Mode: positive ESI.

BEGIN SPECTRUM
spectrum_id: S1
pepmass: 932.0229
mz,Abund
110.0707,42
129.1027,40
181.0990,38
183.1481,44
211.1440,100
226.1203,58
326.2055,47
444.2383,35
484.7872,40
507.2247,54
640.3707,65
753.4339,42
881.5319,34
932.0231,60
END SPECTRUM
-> Low-mass fragments fit 129.1027 C6H13N2O+, 110.0707 C5H8N3+. Commonly read as 110.0707 (histidine immonium), though other structures fit. RT 4.7 min.

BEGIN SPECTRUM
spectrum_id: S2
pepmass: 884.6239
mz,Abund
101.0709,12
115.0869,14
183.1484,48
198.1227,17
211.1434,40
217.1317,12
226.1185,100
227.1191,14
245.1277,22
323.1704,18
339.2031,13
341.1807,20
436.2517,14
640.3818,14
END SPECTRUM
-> Low-mass fragments fit 115.0869 C5H11N2O+, 101.0709 C4H9N2O+. RT 5.1 min.

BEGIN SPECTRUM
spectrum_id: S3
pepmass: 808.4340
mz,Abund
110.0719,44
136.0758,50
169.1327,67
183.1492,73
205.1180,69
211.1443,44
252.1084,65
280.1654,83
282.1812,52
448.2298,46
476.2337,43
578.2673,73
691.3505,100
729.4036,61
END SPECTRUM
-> Low-mass fragments fit 136.0758 C8H10NO+. Commonly read as 136.0758 (tyrosine immonium), though other structures fit. RT 3.7 min.

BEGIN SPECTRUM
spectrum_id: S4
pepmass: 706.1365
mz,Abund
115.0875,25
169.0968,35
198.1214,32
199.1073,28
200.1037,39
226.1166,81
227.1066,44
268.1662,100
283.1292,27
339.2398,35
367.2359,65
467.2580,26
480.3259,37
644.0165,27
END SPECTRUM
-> Unknown. RT 3.9 min.

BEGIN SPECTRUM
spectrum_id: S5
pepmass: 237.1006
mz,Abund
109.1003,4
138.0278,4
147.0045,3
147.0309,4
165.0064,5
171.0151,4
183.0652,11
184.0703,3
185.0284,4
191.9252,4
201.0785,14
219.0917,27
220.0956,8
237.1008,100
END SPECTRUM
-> Ion formula probably C15H13N2O+. This scan alone may not settle the call. RT 5.2 min.

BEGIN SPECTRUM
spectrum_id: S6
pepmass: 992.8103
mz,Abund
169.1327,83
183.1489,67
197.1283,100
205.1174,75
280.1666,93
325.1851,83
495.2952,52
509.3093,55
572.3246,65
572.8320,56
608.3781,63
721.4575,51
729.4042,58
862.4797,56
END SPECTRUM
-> Unassigned. RT 4.5 min.

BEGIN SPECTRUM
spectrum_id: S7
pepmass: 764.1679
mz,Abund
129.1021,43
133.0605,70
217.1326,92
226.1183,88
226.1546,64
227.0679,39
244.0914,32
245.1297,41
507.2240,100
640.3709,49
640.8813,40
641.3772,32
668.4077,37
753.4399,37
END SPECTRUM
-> No annotation. RT 4.3 min.

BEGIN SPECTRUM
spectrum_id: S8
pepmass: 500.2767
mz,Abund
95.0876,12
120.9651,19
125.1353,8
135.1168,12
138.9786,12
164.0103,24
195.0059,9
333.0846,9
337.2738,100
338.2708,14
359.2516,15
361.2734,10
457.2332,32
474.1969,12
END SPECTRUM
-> Probably LPE 20:5, C25H42NO7P, as [M+H]+. RT 6.2 min.
Fragment ions: 135.1168 C10H15+; 138.9786 C2H4O5P+; 164.0103 C4H7NO4P+; 195.0059 C5H8O6P+; 337.2738 C21H37O3+; 361.2734 C23H37O3+; 457.2332 C23H38O7P+ (loss of C2H5N)

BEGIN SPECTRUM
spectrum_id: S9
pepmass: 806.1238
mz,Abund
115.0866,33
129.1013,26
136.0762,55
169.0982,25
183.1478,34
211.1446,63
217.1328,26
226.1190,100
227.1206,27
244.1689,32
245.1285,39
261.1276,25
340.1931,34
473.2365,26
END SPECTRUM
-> Low-mass fragments fit 136.0762 C8H10NO+, 115.0866 C5H11N2O+. Commonly read as 136.0762 (tyrosine immonium), though other structures fit. RT 4.9 min.

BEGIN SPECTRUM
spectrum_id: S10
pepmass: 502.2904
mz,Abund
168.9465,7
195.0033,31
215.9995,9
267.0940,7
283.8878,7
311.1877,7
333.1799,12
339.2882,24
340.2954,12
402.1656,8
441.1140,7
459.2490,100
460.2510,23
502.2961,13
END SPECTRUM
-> Ion C23H46NNaO7P+, likely [M+Na]+ of C23H46NO7P; structure open. Class: Glycerophospholipids. RT 6.7 min.
Fragment ions: 195.0033 C3H9NaO6P+; 333.1799 C14H31NaO5P+; 402.1656 C16H30NNaO7P+; 459.2490 C21H41NaO7P+ (loss of C2H5N)

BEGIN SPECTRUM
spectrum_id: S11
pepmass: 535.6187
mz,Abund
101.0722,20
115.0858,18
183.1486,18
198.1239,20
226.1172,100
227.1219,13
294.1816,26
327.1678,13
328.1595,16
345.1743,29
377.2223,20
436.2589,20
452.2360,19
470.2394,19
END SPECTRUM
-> Low-mass fragments fit 115.0858 C5H11N2O+. RT 3.5 min.

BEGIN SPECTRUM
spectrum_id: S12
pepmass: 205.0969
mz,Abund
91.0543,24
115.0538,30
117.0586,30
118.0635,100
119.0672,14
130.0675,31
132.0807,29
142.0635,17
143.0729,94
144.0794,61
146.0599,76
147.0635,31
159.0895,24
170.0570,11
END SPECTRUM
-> The ion is C11H13N2O2+. This scan alone may not settle the call. RT 0.9 min.

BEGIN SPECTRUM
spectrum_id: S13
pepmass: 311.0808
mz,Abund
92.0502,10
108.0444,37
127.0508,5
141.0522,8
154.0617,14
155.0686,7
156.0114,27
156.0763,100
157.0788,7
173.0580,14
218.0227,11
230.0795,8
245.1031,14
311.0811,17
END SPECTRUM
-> Likely Sulfadimethoxine, COc1cc(NS(=O)(=O)c2ccc(N)cc2)nc(OC)n1 (C12H14N4O4S, [M+H]+). Class: Benzene and substituted derivatives. RT 3.9 min.
Fragment ions: 92.0502 C6H6N+ (*c1ccc(N)cc1); 108.0444 C6H6NO+; 127.0508 C5H7N2O2+; 154.0617 C6H8N3O2+ (*Nc1cc(OC)nc(OC)n1); 156.0114 C6H6NO2S+ (*S(=O)(=O)c1ccc(N)cc1); 156.0763 C6H10N3O2+ (*Nc1cc(OC)nc(OC)n1); 173.0580 C9H7N3O+•; 218.0227 C6H8N3O4S+ (*S(=O)(=O)Nc1cc(OC)nc(OC)n1); 245.1031 C12H13N4O2+ (loss of H2O2S); 311.0811 C12H15N4O4S+ precursor
Candidates for C12H14N4O4S [M+H]+, with the chance of each: Sulfadimethoxine, COc1cc(NS(=O)(=O)c2ccc(N)cc2)nc(OC)n1 (0.78); sulphamoprine, COc1cc(OC)nc(NS(=O)(=O)c2ccc(N)cc2)n1 (0.09); Sulfadoxine, COc1ncnc(NS(=O)(=O)c2ccc(N)cc2)c1OC (0.05); something else (0.08)

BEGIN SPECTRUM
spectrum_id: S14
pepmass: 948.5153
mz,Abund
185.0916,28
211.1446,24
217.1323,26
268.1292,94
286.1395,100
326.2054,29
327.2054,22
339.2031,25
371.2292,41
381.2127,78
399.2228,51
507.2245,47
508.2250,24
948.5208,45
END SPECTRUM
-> Not annotated. RT 4.8 min.

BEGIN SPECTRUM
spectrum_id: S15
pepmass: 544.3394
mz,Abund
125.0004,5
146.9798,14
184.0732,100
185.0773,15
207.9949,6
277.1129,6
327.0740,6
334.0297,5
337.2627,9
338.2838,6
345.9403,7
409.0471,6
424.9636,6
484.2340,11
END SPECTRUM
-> Ion C28H51NO7P+, likely [M+H]+ of C28H50NO7P; structure open. Class: Glycerophospholipids. RT 6.3 min.
Fragment ions: 125.0004 C2H6O4P+; 184.0732 C5H15NO4P+

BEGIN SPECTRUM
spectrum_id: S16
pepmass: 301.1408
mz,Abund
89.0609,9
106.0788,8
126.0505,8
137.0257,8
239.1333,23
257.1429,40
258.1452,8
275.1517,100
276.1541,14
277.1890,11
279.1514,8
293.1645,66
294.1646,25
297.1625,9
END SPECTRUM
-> The ion is C16H22NaO4+. Another ion of the same compound would help confirm this. Much of the strong signal is not assigned to this ion. RT 7.0 min.

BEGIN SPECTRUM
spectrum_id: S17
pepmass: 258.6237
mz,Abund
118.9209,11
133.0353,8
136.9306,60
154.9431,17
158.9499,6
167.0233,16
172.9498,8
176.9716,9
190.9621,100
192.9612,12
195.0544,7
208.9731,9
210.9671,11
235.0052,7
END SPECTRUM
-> Reads as inorganic or metal-containing ion. RT 6.2 min.

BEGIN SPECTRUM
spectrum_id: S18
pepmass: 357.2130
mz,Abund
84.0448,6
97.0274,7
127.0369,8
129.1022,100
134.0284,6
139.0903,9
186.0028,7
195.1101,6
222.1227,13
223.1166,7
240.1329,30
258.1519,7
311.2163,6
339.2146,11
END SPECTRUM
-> Ion C16H29N4O5+, likely [M+H]+ of C16H28N4O5; structure open. This scan alone may not settle the call. RT 0.7 min.
Fragment ions: 84.0448 C4H6NO+; 129.1022 C6H13N2O+; 222.1227 C11H16N3O2+; 240.1329 C11H18N3O3+

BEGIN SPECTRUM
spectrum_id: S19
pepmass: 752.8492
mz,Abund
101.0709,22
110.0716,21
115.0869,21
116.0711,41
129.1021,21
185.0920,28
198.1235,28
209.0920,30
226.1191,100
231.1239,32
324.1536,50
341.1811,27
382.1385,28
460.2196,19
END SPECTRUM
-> Low-mass fragments fit 116.0711 C5H10NO2+, 115.0869 C5H11N2O+, 101.0709 C4H9N2O+. RT 3.0 min.

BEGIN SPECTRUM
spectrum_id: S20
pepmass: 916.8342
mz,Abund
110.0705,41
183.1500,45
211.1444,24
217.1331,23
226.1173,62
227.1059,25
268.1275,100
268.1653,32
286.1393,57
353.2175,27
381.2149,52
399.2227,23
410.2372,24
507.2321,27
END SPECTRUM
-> Low-mass fragments fit 110.0705 C5H8N3+. Commonly read as 110.0705 (histidine immonium), though other structures fit. RT 4.8 min.

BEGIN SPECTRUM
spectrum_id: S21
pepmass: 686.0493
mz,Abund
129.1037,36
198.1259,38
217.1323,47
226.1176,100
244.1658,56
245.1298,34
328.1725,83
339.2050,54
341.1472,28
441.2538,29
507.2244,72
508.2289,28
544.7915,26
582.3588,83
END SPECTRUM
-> Not annotated. RT 4.1 min.

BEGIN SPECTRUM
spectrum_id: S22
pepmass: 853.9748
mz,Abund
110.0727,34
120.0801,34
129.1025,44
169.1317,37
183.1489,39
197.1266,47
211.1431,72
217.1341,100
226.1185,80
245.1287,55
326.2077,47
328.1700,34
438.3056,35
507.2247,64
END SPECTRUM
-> Low-mass fragments fit 129.1025 C6H13N2O+, 120.0801 C8H10N+. Commonly read as 120.0801 (phenylalanine immonium), though other structures fit. RT 4.8 min.

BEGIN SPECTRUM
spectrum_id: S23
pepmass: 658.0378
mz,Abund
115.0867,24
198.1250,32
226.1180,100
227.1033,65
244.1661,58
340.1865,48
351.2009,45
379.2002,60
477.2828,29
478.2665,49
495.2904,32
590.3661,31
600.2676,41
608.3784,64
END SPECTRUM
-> Low-mass fragments fit 115.0867 C5H11N2O+. RT 4.0 min.

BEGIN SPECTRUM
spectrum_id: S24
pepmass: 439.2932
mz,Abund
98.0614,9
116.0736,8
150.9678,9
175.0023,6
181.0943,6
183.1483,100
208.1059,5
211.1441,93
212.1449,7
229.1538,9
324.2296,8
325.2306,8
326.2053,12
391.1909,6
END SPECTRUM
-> Ion formula probably C22H39N4O5+. This scan alone may not settle the call. RT 3.4 min.
Fragment ions: 183.1483 C10H19N2O+; 211.1441 C11H19N2O2+; 229.1538 C11H21N2O3+

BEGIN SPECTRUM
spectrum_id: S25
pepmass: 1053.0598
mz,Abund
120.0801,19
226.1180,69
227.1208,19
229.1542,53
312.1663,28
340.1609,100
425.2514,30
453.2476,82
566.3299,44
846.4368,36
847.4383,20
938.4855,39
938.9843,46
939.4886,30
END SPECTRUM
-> Low-mass fragments fit 120.0801 C8H10N+. Commonly read as 120.0801 (phenylalanine immonium), though other structures fit. RT 4.9 min.

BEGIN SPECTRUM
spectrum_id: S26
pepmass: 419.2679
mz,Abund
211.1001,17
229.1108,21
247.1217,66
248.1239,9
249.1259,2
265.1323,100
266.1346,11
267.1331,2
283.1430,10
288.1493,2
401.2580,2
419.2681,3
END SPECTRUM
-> Tentative formulas, best first: C27H35N2O2+ (76% of fragment height). RT 6.1 min.

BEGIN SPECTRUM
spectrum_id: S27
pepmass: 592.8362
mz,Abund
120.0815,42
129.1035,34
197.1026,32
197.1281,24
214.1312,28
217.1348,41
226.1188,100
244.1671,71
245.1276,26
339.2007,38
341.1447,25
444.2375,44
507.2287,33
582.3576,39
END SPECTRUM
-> Low-mass fragments fit 120.0815 C8H10N+. Commonly read as 120.0815 (phenylalanine immonium), though other structures fit. RT 4.0 min.

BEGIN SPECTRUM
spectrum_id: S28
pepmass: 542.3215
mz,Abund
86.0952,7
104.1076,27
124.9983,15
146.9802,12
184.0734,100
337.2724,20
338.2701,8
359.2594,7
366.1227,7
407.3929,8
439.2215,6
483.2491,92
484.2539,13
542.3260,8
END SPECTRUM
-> Ion formula probably C26H50NNaO7P+. Class: Glycerophospholipids. RT 6.3 min.
Fragment ions: 104.1076 C5H14NO+; 338.2701 C20H36NO3+; 359.2594 C23H35O3+; 439.2215 C21H37NaO6P+; 483.2491 C23H41NaO7P+ (loss of C3H9N); 542.3260 C26H50NNaO7P+ precursor

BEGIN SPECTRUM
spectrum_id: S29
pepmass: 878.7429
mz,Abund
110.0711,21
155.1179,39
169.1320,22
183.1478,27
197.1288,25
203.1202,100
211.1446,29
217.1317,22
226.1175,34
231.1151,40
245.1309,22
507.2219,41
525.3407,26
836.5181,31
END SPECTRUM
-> Low-mass fragments fit 155.1179 C8H15N2O+, 110.0711 C5H8N3+. Commonly read as 110.0711 (histidine immonium), though other structures fit. RT 4.8 min.

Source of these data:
Organism or sample type: Homo sapiens
Instrument: maXis
Method: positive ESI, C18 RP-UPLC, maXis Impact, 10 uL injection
Clinical group: healthy
Material: breast milk
Extract: methanol-water (4:1)
MassIVE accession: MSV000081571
